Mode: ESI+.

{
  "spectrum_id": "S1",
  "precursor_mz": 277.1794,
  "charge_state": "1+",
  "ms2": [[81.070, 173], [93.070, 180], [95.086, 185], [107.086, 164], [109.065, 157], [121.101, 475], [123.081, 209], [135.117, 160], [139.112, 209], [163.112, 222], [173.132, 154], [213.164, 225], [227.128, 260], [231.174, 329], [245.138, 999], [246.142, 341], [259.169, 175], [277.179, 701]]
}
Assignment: The ion is C17H25O3+. (p = 0.96). Observed at 3.0 min.
Peak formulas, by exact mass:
- 81.070 C6H9+
- 93.070 C7H9+
- 95.086 C7H11+
- 107.086 C8H11+
- 109.065 C7H9O+
- 123.081 C8H11O+
- 139.112 C9H15O+
- 163.112 C11H15O+
- 213.164 C16H21+ (CH2O2 + H2O lost)
- 231.174 C16H23O+ (CH2O2 lost)
- 259.169 C17H23O2+ (H2O lost)
- 277.179 C17H25O3+ (precursor)
Chance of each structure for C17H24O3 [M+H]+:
- 13-Keto-8(14)-Podocarpen-18-oic acid, CC1(C(=O)O)CCCC2(C)C3CCC(=O)C=C3CCC12 0.21
- C=C1CCCC2(C)CC3OC(=O)C4(CC4C)C3CC12O 0.07
- CC(C=CC12OC1(C)CC(O)CC2(C)C)=CC=CC=O 0.04
- none of these 0.68

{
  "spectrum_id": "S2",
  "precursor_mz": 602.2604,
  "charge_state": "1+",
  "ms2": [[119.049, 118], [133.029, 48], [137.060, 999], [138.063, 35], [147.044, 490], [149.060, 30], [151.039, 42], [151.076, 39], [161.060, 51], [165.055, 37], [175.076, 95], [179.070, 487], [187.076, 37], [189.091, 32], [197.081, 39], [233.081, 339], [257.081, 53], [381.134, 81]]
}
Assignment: Best ion formula, uncertain: C31H40NO11+. (p = 0.57). Observed at 2.9 min.
Peak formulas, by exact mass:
- 119.049 C8H7O+
- 133.029 C8H5O2+
- 137.060 C8H9O2+
- 147.044 C9H7O2+
- 151.039 C8H7O3+
- 161.060 C10H9O2+
- 175.076 C11H11O2+
- 179.070 C10H11O3+
- 233.081 C13H13O4+
- 257.081 C15H13O4+
- 381.134 C22H21O6+

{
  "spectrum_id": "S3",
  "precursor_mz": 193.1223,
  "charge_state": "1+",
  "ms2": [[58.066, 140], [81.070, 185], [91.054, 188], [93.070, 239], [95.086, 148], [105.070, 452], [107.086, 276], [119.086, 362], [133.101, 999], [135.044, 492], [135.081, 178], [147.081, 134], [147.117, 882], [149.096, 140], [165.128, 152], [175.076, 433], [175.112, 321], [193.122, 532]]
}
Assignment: [M+H-H2O]+ of C12H18O3; a weak lead is Jasmonic acid, CCC=CCC1C(=O)CCC1CC(=O)O or something close to it. (p = 0.63). Observed at 2.8 min.
Peak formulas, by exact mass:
- 81.070 C6H9+
- 91.054 C7H7+
- 93.070 C7H9+
- 95.086 C7H11+ (C5H6O2 lost)
- 105.070 C8H9+ (C4H8O2 lost)
- 107.086 C8H11+ (C4H6O2 lost)
- 119.086 C9H11+ (C3H6O2 lost)
- 135.044 C8H7O2+ (C4H10 lost)
- 135.081 C9H11O+ (C3H6O lost)
- 147.081 C10H11O+ (C2H6O lost)
- 149.096 C10H13O+ (C2H4O lost)
- 165.128 C11H17O+ (CO lost)
- 175.112 C12H15O+ (H2O lost)
- 193.122 C12H17O2+ (precursor)
Chance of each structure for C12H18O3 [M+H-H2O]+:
- Jasmonic acid, CCC=CCC1C(=O)CCC1CC(=O)O 0.27
- none of these 0.73

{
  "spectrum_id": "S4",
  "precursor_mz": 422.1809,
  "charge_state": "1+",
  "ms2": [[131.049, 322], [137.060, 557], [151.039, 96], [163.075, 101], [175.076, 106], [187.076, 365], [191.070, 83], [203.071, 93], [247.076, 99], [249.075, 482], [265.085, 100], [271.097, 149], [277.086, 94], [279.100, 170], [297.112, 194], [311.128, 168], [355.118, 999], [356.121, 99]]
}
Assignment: Best ion formula, uncertain: C21H28NO8+. (p = 0.61). Observed at 2.7 min.
Peak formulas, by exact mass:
- 131.049 C9H7O+
- 137.060 C8H9O2+
- 151.039 C8H7O3+
- 163.075 C10H11O2+
- 175.076 C11H11O2+
- 187.076 C12H11O2+
- 191.070 C11H11O3+
- 203.071 C12H11O3+
- 249.075 C13H13O5+
- 271.097 C16H15O4+
- 277.086 C18H13O3+
- 279.100 C18H15O3+
- 297.112 C18H17O4+
- 311.128 C19H19O4+
- 355.118 C20H19O6+ (CH9NO2 lost)

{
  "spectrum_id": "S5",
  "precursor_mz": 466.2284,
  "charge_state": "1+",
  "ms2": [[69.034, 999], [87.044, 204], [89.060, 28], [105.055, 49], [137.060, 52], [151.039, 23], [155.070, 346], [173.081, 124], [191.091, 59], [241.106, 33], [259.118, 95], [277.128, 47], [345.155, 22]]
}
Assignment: Tentatively CC(O)CC(=O)OC(C)CC(=O)OC(C)CC(=O)OC(C)CC(=O)OC(C)CC(=O)O (C20H32O11, [M+NH4]+). Class: Carboxylic acids and derivatives. (p = 0.67). Observed at 3.0 min.
Peak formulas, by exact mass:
- 69.034 C4H5O+
- 87.044 C4H7O2+
- 105.055 C4H9O3+
- 137.060 C8H9O2+
- 155.070 C8H11O3+
- 173.081 C8H13O4+
- 191.091 C8H15O5+
- 259.118 C12H19O6+
- 277.128 C12H21O7+
Chance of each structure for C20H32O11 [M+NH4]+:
- CC(O)CC(=O)OC(C)CC(=O)OC(C)CC(=O)OC(C)CC(=O)OC(C)CC(=O)O 0.67
- none of these 0.33

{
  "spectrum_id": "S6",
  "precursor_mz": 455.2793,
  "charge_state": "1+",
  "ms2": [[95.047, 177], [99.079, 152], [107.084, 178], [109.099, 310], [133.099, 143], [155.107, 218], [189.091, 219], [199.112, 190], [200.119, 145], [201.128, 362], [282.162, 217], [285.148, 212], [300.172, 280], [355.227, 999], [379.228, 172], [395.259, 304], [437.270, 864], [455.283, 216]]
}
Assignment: Best ion formula, uncertain: C28H39O5+. (p = 0.70). Observed at 3.2 min.
Peak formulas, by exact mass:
- 155.107 C9H15O2+
- 189.091 C12H13O2+
- 199.112 C14H15O+
- 200.119 C14H16O+•
- 201.128 C14H17O+
- 282.162 C19H22O2+•
- 285.148 C18H21O3+
- 300.172 C19H24O3+•
- 355.227 C23H31O3+
- 379.228 C25H31O3+ (C3H8O2 lost)
- 395.259 C26H35O3+ (C2H4O2 lost)
- 437.270 C28H37O4+ (H2O lost)
- 455.283 C28H39O5+ (precursor)

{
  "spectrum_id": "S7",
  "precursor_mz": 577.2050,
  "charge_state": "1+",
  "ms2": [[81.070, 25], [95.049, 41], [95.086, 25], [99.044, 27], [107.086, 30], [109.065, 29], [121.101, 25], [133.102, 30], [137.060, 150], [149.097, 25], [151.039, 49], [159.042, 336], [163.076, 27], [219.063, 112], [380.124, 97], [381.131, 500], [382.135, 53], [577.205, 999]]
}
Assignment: Best ion formula, uncertain: C30H34NaO10+. (p = 0.64). Observed at 2.8 min.
Peak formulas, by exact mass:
- 81.070 C6H9+
- 95.049 C6H7O+
- 95.086 C7H11+
- 99.044 C5H7O2+
- 107.086 C8H11+
- 109.065 C7H9O+
- 137.060 C8H9O2+
- 149.097 C10H13O+
- 151.039 C8H7O3+
- 159.042 C8H8NaO2+
- 163.076 C10H11O2+
- 219.063 C10H12NaO4+
- 381.131 C20H22NaO6+
- 577.205 C30H34NaO10+ (precursor)
Chance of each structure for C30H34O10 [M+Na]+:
- Lappaol c, COc1cc(CC2C(=O)OCC2Cc2cc(OC)c(O)c(C(CO)C(O)c3ccc(O)c(OC)c3)c2)ccc1O 0.09
- Lappaol E, COc1cc(CC2C(=O)OCC2Cc2ccc(OC(CO)C(O)c3ccc(O)c(OC)c3)c(OC)c2)ccc1O 0.09
- COc1cc(C=CC(=O)OCCCc2ccc(OC(OC)C(O)c3ccc(O)c(OC)c3)c(OC)c2)ccc1O 0.07
- COc1cc(C=CC(=O)OCCCc2ccc(OC(CO)C(O)c3ccc(O)c(OC)c3)c(OC)c2)ccc1O 0.04
- COc1cc(CC2COC(=O)C2Cc2ccc(OC(CO)C(O)c3ccc(O)c(OC)c3)c(OC)c2)ccc1O 0.03
- none of these 0.68

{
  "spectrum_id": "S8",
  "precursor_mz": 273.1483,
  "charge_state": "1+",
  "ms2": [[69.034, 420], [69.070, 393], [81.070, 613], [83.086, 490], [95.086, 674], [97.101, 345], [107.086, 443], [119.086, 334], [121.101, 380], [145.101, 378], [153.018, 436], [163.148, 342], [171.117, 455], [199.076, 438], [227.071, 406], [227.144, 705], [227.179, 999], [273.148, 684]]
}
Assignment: The ion is C17H21O3+. (p = 0.99). Observed at 3.0 min.
Peak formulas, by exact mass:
- 69.034 C4H5O+
- 69.070 C5H9+
- 81.070 C6H9+
- 83.086 C6H11+
- 95.086 C7H11+
- 97.101 C7H13+
- 107.086 C8H11+
- 119.086 C9H11+
- 171.117 C13H15+
- 199.076 C13H11O2+ (C4H10O lost)
- 227.144 C16H19O+ (CH2O2 lost)
- 273.148 C17H21O3+ (precursor)

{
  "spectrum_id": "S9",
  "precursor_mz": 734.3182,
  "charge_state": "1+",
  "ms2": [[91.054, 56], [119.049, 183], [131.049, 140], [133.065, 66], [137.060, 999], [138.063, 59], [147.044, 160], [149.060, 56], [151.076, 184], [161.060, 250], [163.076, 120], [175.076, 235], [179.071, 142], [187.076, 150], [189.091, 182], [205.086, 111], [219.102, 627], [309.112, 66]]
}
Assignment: By mass alone: 91.054 C7H7+. Formula candidates: C40H48NO12+, score 0.34. Observed at 3.2 min.

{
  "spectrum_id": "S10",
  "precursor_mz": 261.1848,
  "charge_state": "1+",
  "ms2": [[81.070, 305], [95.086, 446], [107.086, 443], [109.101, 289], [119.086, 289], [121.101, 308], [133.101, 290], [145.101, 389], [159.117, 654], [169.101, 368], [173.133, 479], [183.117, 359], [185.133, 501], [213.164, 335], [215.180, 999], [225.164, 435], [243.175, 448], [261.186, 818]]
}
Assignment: Precursor loses H2O to 243.175, 2 H2O to 225.164, CH2O2 to 215.180. By mass alone: 119.086 C9H11+, 109.101 C8H13+, 107.086 C8H11+, 95.086 C7H11+, 81.070 C6H9+. Observed at 3.2 min.

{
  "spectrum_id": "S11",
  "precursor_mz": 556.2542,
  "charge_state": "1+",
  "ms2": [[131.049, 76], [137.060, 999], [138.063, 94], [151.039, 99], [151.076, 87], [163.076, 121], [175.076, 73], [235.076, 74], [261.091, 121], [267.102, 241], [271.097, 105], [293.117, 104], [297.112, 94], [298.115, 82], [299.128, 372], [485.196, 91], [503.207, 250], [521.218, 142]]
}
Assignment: Best ion formula, uncertain: C30H38NO9+. (p = 0.57). Observed at 3.1 min.
Peak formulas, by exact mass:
- 131.049 C9H7O+
- 137.060 C8H9O2+
- 151.039 C8H7O3+
- 151.076 C9H11O2+
- 163.076 C10H11O2+
- 175.076 C11H11O2+
- 235.076 C16H11O2+
- 261.091 C18H13O2+
- 267.102 C17H15O3+
- 271.097 C16H15O4+
- 293.117 C19H17O3+
- 297.112 C18H17O4+
- 298.115 C10H20NO9+
- 299.128 C18H19O4+
- 485.196 C30H29O6+ (H9NO3 lost)
- 503.207 C30H31O7+ (2 H2O + NH3 lost)
- 521.218 C30H33O8+ (H2O + NH3 lost)

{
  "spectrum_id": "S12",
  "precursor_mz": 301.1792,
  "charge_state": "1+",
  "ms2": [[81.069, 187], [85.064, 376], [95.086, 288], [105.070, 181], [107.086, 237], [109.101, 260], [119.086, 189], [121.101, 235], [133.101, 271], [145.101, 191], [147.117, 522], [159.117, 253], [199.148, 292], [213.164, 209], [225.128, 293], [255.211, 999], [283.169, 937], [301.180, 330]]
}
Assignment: The ion is C19H25O3+. (p = 1.00). Observed at 2.9 min.
Peak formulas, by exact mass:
- 81.069 C6H9+
- 85.064 C5H9O+
- 95.086 C7H11+
- 105.070 C8H9+
- 107.086 C8H11+
- 109.101 C8H13+
- 119.086 C9H11+
- 199.148 C15H19+
- 213.164 C16H21+ (C3H4O3 lost)
- 225.128 C16H17O+ (C3H8O2 lost)
- 283.169 C19H23O2+ (H2O lost)
- 301.180 C19H25O3+ (precursor)

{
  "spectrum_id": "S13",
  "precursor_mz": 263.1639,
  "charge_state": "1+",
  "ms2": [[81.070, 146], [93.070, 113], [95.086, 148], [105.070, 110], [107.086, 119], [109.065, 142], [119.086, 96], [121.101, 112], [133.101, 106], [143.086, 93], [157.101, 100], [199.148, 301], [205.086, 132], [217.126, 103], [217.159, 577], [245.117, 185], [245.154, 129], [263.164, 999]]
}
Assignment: C16H23O3+; most likely C16H22O3 as [M+H]+. No structure assigned. (p = 0.90). Observed at 3.0 min.
Peak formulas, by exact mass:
- 81.070 C6H9+
- 93.070 C7H9+
- 95.086 C7H11+
- 105.070 C8H9+
- 107.086 C8H11+
- 109.065 C7H9O+
- 119.086 C9H11+
- 143.086 C11H11+
- 157.101 C12H13+
- 199.148 C15H19+ (CH2O2 + H2O lost)
- 205.086 C12H13O3+ (C4H10 lost)
- 217.159 C15H21O+ (CH2O2 lost)
- 245.154 C16H21O2+ (H2O lost)
- 263.164 C16H23O3+ (precursor)

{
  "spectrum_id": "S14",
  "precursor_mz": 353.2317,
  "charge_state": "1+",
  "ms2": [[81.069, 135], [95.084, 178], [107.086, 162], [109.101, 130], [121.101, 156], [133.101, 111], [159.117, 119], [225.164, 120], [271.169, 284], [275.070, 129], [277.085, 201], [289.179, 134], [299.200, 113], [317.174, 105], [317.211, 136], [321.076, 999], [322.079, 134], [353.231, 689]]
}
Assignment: The ion is C20H33O5+. Observed at 3.1 min.

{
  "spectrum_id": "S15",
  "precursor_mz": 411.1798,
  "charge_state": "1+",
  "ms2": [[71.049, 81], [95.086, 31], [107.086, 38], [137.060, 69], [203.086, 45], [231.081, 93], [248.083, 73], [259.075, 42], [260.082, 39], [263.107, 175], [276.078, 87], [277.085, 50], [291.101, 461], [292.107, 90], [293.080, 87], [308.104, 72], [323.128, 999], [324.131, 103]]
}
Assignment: C24H27O6+; most likely C24H26O6 as [M+H]+. No structure assigned. (p = 0.76). Observed at 2.8 min.
Peak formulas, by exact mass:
- 71.049 C4H7O+
- 137.060 C8H9O2+
- 203.086 C16H11+
- 231.081 C17H11O+
- 263.107 C18H15O2+
- 277.085 C18H13O3+
- 291.101 C19H15O3+
- 293.080 C18H13O4+
- 323.128 C20H19O4+ (C4H8O2 lost)

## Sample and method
Source given for the study: environmental samples
Mass spectrometer: Q Exactive
Preparation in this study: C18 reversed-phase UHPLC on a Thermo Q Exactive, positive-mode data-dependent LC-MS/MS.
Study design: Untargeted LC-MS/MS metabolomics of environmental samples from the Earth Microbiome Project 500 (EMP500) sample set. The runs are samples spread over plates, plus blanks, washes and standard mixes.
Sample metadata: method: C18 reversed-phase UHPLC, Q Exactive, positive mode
Title: EMP 500 Metabolomics
MassIVE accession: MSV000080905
